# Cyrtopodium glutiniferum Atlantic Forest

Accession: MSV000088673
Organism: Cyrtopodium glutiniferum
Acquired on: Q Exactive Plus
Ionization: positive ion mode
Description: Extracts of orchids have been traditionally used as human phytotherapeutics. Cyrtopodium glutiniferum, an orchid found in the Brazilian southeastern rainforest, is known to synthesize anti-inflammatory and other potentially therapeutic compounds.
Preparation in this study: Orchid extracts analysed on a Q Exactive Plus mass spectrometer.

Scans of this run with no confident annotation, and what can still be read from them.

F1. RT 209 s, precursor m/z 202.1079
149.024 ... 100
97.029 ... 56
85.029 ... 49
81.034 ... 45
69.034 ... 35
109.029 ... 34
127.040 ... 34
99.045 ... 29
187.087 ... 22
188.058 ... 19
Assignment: Tentative composition C9H16NO4+.
Annotated peaks: 69.034 = C4H5O+ loss of C5H11NO3; 81.034 = C5H5O+ loss of C4H11NO3; 85.029 = C4H5O2+ loss of C5H11NO2; 97.029 = C5H5O2+ loss of C4H11NO2; 99.045 = C5H7O2+ loss of C4H9NO2; 109.029 = C6H5O2+ loss of C3H11NO2; 127.040 = C6H7O3+ loss of C3H9NO

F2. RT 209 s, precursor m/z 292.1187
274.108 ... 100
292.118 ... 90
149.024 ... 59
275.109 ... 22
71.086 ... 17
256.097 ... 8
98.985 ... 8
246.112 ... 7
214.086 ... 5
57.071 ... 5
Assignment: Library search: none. Formula: undetermined. Fragments with one fitting formula: 149.024 C8H5O3+, 71.086 C5H11+.

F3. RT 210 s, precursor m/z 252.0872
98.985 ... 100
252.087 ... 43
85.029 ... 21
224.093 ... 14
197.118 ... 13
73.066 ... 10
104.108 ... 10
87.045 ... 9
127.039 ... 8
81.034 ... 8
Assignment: Tentative composition C12H14NO5+. This spectrum alone may not be enough to confirm it. Some main peaks are unassigned, so the spectrum may be mixed.
